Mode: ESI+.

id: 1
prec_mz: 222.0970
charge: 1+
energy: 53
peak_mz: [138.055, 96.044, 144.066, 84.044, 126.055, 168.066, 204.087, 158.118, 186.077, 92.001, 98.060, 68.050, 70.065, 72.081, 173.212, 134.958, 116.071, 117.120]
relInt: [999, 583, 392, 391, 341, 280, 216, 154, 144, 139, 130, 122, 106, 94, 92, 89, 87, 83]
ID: Likely N-acetylglucosamine, CC(=O)NC1C(O)OC(CO)C(O)C1O or a close isomer (C8H15NO6, [M+H]+). (p = 0.86). Retention time: 472 s.
Ranked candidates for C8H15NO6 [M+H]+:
- N-acetylglucosamine, CC(=O)NC1C(O)OC(CO)C(O)C1O, p=0.22
- N-Acetyl-D-Mannosamine, CC(=O)NC(C=O)C(O)C(O)C(O)CO, p=0.12
- CC(=O)NC1(O)CC(O)OC(CO)C1O, p=0.05
- something else, p=0.61
Peak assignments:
- m/z 68.050 C4H6N+
- m/z 70.065 C4H8N+
- m/z 72.081 C4H10N+
- m/z 84.044 C4H6NO+
- m/z 96.044 C5H6NO+
- m/z 98.060 C5H8NO+
- m/z 116.071 C5H10NO2+
- m/z 126.055 C6H8NO2+ (C2H8O4 lost)
- m/z 138.055 C7H8NO2+ (CH8O4 lost)
- m/z 144.066 C6H10NO3+ (C2H6O3 lost)
- m/z 168.066 C8H10NO3+ (3 H2O lost)
- m/z 186.077 C8H12NO4+ (2 H2O lost)
- m/z 204.087 C8H14NO5+ (H2O lost)

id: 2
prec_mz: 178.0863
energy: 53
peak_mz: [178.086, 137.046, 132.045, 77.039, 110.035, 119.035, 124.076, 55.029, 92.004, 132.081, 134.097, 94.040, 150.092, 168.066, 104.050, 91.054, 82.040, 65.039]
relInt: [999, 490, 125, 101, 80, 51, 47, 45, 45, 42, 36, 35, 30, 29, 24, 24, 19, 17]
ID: Tentative composition C10H12NO2+. This ion alone may not settle the call. Retention time: 630 s.

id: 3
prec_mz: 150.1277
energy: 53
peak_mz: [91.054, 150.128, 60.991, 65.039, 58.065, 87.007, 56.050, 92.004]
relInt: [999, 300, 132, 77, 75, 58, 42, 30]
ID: Tentatively Benzyltrimethylammonium, C[N+](C)(C)Cc1ccccc1 (C10H16N, [M]+). (p = 0.62) The spectrum may be mixed. Retention time: 264 s.
Ranked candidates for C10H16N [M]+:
- Benzyltrimethylammonium, C[N+](C)(C)Cc1ccccc1, p=0.62
- something else, p=0.38
Peak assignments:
- m/z 56.050 C3H6N+ (C7H10 lost)
- m/z 58.065 C3H8N+ (C7H8 lost)
- m/z 65.039 C5H5+ (C5H11N lost)
- m/z 91.054 C7H7+ (C3H9N lost)
- m/z 150.128 C10H16N+ precursor

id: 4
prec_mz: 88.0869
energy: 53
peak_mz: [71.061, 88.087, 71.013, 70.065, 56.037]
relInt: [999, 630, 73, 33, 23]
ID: Tentatively 1,1-Dimethylguanidine, CN(C)C(=N)N (C3H9N3, [M+H]+). Likely class: Organonitrogen compounds. (p = 0.61). Retention time: 449 s.
Ranked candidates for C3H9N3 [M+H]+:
- 1,1-Dimethylguanidine, CN(C)C(=N)N, p=0.61
- something else, p=0.39
Peak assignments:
- m/z 71.061 C3H7N2+ (NH3 lost)
- m/z 88.087 C3H10N3+ precursor

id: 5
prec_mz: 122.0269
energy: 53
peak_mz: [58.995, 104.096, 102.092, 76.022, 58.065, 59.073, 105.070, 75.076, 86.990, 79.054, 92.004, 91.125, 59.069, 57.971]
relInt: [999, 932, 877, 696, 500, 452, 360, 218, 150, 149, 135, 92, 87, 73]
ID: Likely Cysteine, NC(CS)C(=O)O (C3H7NO2S, [M+H]+). The spectrum may be mixed. Retention time: 560 s.

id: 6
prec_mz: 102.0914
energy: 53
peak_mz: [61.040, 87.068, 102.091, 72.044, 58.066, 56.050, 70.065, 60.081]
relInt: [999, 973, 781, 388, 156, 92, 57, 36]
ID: Ion formula C5H12NO+; adduct and structure open. (p = 0.96). Retention time: 1979 s.
Peak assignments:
- m/z 56.050 C3H6N+ (C2H6O lost)
- m/z 58.066 C3H8N+ (C2H4O lost)
- m/z 70.065 C4H8N+ (CH4O lost)
- m/z 72.044 C3H6NO+ (C2H6 lost)
- m/z 102.091 C5H12NO+ precursor

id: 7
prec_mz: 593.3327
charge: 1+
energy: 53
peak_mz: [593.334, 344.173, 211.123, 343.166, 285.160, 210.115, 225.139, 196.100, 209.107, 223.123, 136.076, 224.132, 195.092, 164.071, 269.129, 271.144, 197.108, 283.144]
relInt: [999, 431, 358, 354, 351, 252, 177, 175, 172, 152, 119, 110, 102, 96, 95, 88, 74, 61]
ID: Tentative composition C33H45N4O6+. This spectrum alone may not be enough to confirm it. (p = 0.72). Retention time: 361 s.
Ranked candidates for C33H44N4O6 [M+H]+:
- Urobilinogen, CCC1=C(C)C(Cc2[nH]c(Cc3[nH]c(CC4NC(=O)C(C)=C4CC)c(C)c3CCC(=O)O)c(CCC(=O)O)c2C)NC1=O, p=0.32
- CCC=C(C)C(Cc1[nH]c(C=C2N=C(CC3NC(=O)C(C)=C3CC)C(C)=C2CCC(=O)O)c(CCC(=O)O)c1C)NC=O, p=0.06
- something else, p=0.62
Peak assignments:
- m/z 136.076 C8H10NO+
- m/z 164.071 C9H10NO2+
- m/z 195.092 C13H11N2+
- m/z 196.100 C13H12N2+•
- m/z 197.108 C13H13N2+
- m/z 209.107 C14H13N2+
- m/z 210.115 C14H14N2+•
- m/z 211.123 C14H15N2+
- m/z 223.123 C15H15N2+
- m/z 225.139 C15H17N2+
- m/z 269.129 C16H17N2O2+
- m/z 271.144 C16H19N2O2+
- m/z 283.144 C17H19N2O2+
- m/z 285.160 C17H21N2O2+
- m/z 343.166 C19H23N2O4+
- m/z 344.173 C19H24N2O4+•
- m/z 593.334 C33H45N4O6+ precursor

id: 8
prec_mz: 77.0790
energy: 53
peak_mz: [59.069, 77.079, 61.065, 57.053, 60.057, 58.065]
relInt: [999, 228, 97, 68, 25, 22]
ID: Ion formula C3H10NO+; adduct and structure open. The selected precursor is its M+1 isotope peak. The spectrum may be mixed. Retention time: 582 s.

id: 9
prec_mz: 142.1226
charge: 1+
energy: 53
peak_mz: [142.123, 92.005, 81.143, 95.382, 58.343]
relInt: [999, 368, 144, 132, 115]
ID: Tentative composition C8H16NO+. This scan alone may not settle the call. Retention time: 401 s.

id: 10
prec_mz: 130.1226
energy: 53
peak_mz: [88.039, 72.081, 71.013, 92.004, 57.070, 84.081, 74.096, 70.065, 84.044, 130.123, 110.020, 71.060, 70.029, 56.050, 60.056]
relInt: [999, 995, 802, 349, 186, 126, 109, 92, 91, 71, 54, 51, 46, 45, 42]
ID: Ion C7H16NO+, likely [M+H]+ of C7H15NO; structure open. The spectrum may be mixed. Retention time: 348 s.

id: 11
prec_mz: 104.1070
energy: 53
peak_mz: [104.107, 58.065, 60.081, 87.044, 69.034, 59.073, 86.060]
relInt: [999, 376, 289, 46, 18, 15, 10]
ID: Tentatively Choline, C[N+](C)(C)CCO or a related isomer (C5H14NO, [M]+). (p = 0.61) The spectrum may be mixed. Retention time: 925 s.
Ranked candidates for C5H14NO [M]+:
- Choline, C[N+](C)(C)CCO, p=0.46
- something else, p=0.54
Peak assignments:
- m/z 58.065 C3H8N+ (C2H6O lost)
- m/z 60.081 C3H10N+ (C2H4O lost)
- m/z 104.107 C5H14NO+ precursor

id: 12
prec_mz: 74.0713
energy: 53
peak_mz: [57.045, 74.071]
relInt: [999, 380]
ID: Ion C2H8N3+, likely [M+H]+ of C2H7N3; structure open. Likely class: Organonitrogen compounds. (p = 0.99). Retention time: 537 s.
Peak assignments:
- m/z 57.045 C2H5N2+ (NH3 lost)
- m/z 74.071 C2H8N3+ precursor

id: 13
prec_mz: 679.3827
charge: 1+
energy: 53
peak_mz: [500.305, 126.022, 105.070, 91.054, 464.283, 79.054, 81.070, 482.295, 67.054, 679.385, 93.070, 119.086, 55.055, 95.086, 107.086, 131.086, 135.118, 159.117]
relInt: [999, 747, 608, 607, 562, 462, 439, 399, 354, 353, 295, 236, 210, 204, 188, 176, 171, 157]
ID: Ion C32H59N2O11S+, likely [M+NH4]+ of C32H55NO11S; structure open. (p = 0.90). Retention time: 466 s.
Ranked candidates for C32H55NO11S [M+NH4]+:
- CC(CCC(=O)NCCS(=O)(=O)O)C1CCC2C3C(O)CC4CC(OC5OC(CO)C(O)C(O)C5O)CCC4(C)C3CCC12C (in silico), p=0.09
- CC(CCC(=O)NCCS(=O)(=O)O)C1CCC2C3C(OC4OC(CO)C(O)C(O)C4O)CC4CC(O)CCC4(C)C3CCC12C (in silico), p=0.03
- something else, p=0.88
Peak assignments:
- m/z 55.055 C4H7+
- m/z 67.054 C5H7+
- m/z 79.054 C6H7+
- m/z 81.070 C6H9+
- m/z 91.054 C7H7+
- m/z 93.070 C7H9+
- m/z 95.086 C7H11+
- m/z 105.070 C8H9+
- m/z 107.086 C8H11+
- m/z 119.086 C9H11+
- m/z 126.022 C2H8NO3S+
- m/z 131.086 C10H11+
- m/z 135.118 C10H15+
- m/z 159.117 C12H15+
- m/z 482.295 C26H44NO5S+
- m/z 500.305 C26H46NO6S+
- m/z 679.385 C32H59N2O11S+ precursor

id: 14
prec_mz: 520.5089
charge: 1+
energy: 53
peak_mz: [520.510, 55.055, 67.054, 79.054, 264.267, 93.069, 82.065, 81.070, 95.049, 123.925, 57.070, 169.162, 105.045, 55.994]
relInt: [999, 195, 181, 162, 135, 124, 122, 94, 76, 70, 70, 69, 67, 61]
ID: Tentatively the lipid Cer 34:1;O2 (C34H67NO3, [M+H-H2O]+). (p = 0.65). Retention time: 1666 s.
Peak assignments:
- m/z 55.055 C4H7+
- m/z 57.070 C4H9+
- m/z 67.054 C5H7+
- m/z 79.054 C6H7+
- m/z 81.070 C6H9+
- m/z 82.065 C5H8N+
- m/z 93.069 C7H9+
- m/z 95.049 C6H7O+
- m/z 520.510 C34H66NO2+ precursor

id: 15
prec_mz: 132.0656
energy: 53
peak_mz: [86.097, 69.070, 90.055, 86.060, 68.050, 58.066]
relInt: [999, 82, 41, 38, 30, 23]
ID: Ion formula C5H10NO3+; adduct and structure open. Some main peaks are unassigned, so the spectrum may be mixed. The spectrum may be mixed. Retention time: 1207 s.

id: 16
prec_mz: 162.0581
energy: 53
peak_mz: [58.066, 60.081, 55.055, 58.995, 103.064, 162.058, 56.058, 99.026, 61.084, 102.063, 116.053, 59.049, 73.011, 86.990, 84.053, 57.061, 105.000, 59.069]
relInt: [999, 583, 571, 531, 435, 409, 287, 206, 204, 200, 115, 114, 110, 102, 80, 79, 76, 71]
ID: Ion C6H12NO2S+, likely [M+H]+ of C6H11NO2S; structure open. (p = 0.84) The spectrum may be mixed. Retention time: 472 s.
Ranked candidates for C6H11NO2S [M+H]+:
- CC1(C)NC(C(=O)O)CS1, p=0.18
- 2-ethyl-1,3-thiazolidine-4-carboxylic acid, CCC1NC(C(=O)O)CS1, p=0.14
- something else, p=0.68
Peak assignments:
- m/z 55.055 C4H7+
- m/z 58.066 C3H8N+
- m/z 58.995 C2H3S+
- m/z 59.049 C3H7O+
- m/z 60.081 C3H10N+
- m/z 73.011 C3H5S+ (C3H7NO2 lost)
- m/z 86.990 C3H3OS+ (C3H9NO lost)
- m/z 99.026 C5H7S+ (CH5NO2 lost)
- m/z 105.000 C3H5O2S+ (C3H7N lost)
- m/z 116.053 C5H10NS+ (CH2O2 lost)
- m/z 162.058 C6H12NO2S+ precursor

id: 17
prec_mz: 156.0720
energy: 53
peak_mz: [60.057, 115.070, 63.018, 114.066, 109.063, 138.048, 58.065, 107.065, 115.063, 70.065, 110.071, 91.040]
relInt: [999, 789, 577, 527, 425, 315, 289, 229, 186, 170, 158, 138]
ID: No confident formula. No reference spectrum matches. Retention time: 1480 s.

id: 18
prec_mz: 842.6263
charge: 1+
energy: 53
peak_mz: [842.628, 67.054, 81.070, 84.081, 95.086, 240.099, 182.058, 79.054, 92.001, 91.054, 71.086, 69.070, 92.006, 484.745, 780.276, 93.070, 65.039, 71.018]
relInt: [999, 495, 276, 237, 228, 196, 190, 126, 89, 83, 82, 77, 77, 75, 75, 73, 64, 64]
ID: By mass alone: 95.086 C7H11+, 93.070 C7H9+, 91.054 C7H7+, 84.081 C5H10N+, 81.070 C6H9+, 79.054 C6H7+, 71.086 C5H11+, 69.070 C5H9+, 67.054 C5H7+, 65.039 C5H5+. Possible markers: 91.054 (benzyl or tropylium), 84.081 (lysine or pipecolate immonium). No confident formula. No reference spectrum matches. Retention time: 349 s.

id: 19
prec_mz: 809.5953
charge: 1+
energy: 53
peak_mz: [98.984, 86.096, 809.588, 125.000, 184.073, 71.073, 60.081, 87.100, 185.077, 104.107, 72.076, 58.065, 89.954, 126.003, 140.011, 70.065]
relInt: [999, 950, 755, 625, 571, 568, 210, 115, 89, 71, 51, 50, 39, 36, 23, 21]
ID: By mass alone: 104.107 C5H14NO+, 86.096 C5H12N+, 60.081 C3H10N+, 58.065 C3H8N+. No confident formula. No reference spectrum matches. Retention time: 485 s.

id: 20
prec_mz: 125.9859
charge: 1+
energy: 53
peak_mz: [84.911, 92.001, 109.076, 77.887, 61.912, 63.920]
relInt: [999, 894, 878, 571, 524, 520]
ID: Likely inorganic or metal-containing ion. (p = 0.65) The spectrum may be mixed. Retention time: 1229 s.

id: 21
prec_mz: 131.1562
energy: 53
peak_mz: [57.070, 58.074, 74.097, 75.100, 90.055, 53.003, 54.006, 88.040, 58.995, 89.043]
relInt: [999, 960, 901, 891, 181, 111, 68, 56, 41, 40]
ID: By mass alone: 74.097 C4H12N+, 57.070 C4H9+. No confident formula. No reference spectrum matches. The spectrum may be mixed. Retention time: 231 s.

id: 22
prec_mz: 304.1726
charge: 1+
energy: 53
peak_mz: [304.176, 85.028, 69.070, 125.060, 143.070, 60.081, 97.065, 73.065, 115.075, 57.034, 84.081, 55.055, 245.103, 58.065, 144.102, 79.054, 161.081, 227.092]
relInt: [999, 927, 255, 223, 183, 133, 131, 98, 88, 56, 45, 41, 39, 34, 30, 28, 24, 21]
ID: By mass alone: 97.065 C6H9O+, 85.028 C4H5O2+, 73.065 C4H9O+, 69.070 C5H9+, 60.081 C3H10N+, 57.034 C3H5O+. Possible markers: 85.028 (the acylcarnitine marker). No confident formula. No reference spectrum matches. Retention time: 481 s.

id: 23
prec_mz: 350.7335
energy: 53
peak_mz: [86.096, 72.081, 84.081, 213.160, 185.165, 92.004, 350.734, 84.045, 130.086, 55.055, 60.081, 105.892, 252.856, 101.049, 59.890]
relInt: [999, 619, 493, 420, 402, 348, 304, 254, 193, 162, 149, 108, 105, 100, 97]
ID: By mass alone: 130.086 C6H12NO2+, 86.096 C5H12N+, 84.081 C5H10N+, 84.045 C4H6NO+, 72.081 C4H10N+, 60.081 C3H10N+, 55.055 C4H7+. Possible markers: 86.096 (leucine or isoleucine immonium), 84.081 (lysine or pipecolate immonium), 84.045 (glutamate or glutamine fragment). No confident formula. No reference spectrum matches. Retention time: 784 s.

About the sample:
Organism or sample type: Mus musculus
Instrument: Thermo Q Exactive Orbitrap
Study design: Tests whether hypothalamic signalling changes the gut environment. Male mice received intracerebroventricular leptin or saline, and duodenal content was profiled by metabolomics four hours later.
Sample: material: duodenum intestinal content; treatment: vehicle (saline); time: 4 h after injection; sample source: Intestinal content; treatment group: Vehicle
Dataset: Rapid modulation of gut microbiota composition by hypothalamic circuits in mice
